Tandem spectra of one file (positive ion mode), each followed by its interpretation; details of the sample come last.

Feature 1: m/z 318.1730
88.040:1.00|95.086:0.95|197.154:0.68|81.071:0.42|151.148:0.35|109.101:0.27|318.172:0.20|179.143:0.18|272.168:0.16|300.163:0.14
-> Ion C15H28NO4S+, likely [M+H]+ of C15H27NO4S; structure open. Retention 8.1 min.
Annotated peaks: 318.172: C15H28NO4S+ precursor | 300.163: C15H26NO3S+ (H2O lost) | 272.168: C14H26NO2S+ (CH2O2 lost) | 197.154: C12H21O2+ | 179.143: C12H19O+ | 151.148: C11H19+ | 109.101: C8H13+ | 95.086: C7H11+ | 88.040: C3H6NO2+ | 81.071: C6H9+

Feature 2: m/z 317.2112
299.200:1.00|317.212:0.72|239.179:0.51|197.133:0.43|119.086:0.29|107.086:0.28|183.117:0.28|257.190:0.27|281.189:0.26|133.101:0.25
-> The ion is C20H29O3+. Retention 8.1 min.
Annotated peaks: 317.212: C20H29O3+ precursor | 257.190: C18H25O+ (C2H4O2 lost) | 239.179: C18H23+ (C2H6O3 lost) | 197.133: C15H17+ | 183.117: C14H15+ | 133.101: C10H13+ | 119.086: C9H11+ | 107.086: C8H11+

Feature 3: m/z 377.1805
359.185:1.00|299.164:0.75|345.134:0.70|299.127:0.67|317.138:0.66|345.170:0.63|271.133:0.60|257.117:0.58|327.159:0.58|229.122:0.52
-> The ion is C17H29O9+. Another ion of the same compound would help confirm this. Retention 8.2 min.

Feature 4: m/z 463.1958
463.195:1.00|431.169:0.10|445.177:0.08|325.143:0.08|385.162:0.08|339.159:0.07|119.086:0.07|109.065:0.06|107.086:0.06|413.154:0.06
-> Tentative composition C24H31O9+. Retention 8.2 min.
Chance of each structure for C24H30O9 [M+H]+: 0.04 CC(=O)OC1CC(C)=CC2OC(=O)C3(C)OC23C(O)C2C(C)C(=O)C=CC2(C)C1OC(C)=O | 0.03 CC(=O)OC1CC(OC(C)=O)C2(C)C=CC(=O)C(C)C2C(O)C23OC2(C)C(=O)OC3C=C1C | 0.03 COC(=O)C1CC(OC(C)=O)C(=O)C2C1(C)CCC1C(=O)OC(c3ccoc3CO)CC12C | 0.90 something else
Annotated peaks: 463.195: C24H31O9+ precursor | 119.086: C9H11+ | 109.065: C7H9O+ | 107.086: C8H11+

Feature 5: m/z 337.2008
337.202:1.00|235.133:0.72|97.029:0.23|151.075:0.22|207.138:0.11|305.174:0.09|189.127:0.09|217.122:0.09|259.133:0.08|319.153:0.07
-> Ion C19H29O5+, likely [M+H]+ of C19H28O5; structure open. Retention 8.2 min.
Annotated peaks: 337.202: C19H29O5+ precursor | 259.133: C16H19O3+ (C3H10O2 lost) | 235.133: C14H19O3+ | 217.122: C14H17O2+ | 207.138: C13H19O2+ | 189.127: C13H17O+ | 151.075: C9H11O2+ | 97.029: C5H5O2+

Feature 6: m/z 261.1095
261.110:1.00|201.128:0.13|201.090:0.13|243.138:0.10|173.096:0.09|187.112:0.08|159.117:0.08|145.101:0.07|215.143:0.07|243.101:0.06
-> Tentative composition C13H18NaO4+. Retention 8.1 min.
Annotated peaks: 261.110: C13H18NaO4+ precursor | 201.090: C11H14NaO2+ (C2H4O2 lost) | 187.112: C13H15O+ (H3NaO3 lost) | 173.096: C12H13O+ (CH5NaO3 lost) | 159.117: C12H15+ | 145.101: C11H13+

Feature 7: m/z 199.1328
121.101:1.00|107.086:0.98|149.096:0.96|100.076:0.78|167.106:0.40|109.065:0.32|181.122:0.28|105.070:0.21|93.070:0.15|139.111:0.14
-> Ion C11H19O3+, likely [M+H]+ of C11H18O3; structure open. Retention 8.2 min.
Annotated peaks: 181.122: C11H17O2+ (H2O lost) | 167.106: C10H15O2+ (CH4O lost) | 149.096: C10H13O+ (CH6O2 lost) | 139.111: C9H15O+ (C2H4O2 lost) | 121.101: C9H13+ (C2H6O3 lost) | 109.065: C7H9O+ (C4H10O2 lost) | 107.086: C8H11+ (C3H8O3 lost) | 105.070: C8H9+ (C3H10O3 lost) | 93.070: C7H9+

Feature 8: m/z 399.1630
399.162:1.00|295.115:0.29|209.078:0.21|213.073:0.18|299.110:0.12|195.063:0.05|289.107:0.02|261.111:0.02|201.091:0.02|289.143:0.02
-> Ion C17H28NaO9+, likely [M+Na]+ of C17H28O9; structure open. Class: Carboxylic acids and derivatives. Retention 8.2 min.
Chance of each structure for C17H28O9 [M+Na]+: 0.20 COC(=O)CC(C)OC(=O)CC(C)OC(=O)CC(C)OC(=O)CC(C)O (in silico) | 0.80 something else
Annotated peaks: 399.162: C17H28NaO9+ precursor | 289.107: C16H17O5+ | 261.111: C13H18NaO4+ | 213.073: C8H14NaO5+ | 209.078: C9H14NaO4+ | 201.091: C13H13O2+ | 195.063: C8H12NaO4+

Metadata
Organism listed for the study: Microbiota
MS platform: Q Exactive
Sample metadata: material: coral reef dissolved organic matter; method: Q Exactive
Dataset: 190325 TX CU18 MCSMAC MeOH H20 FA
Tags: DOM, Coral Reef
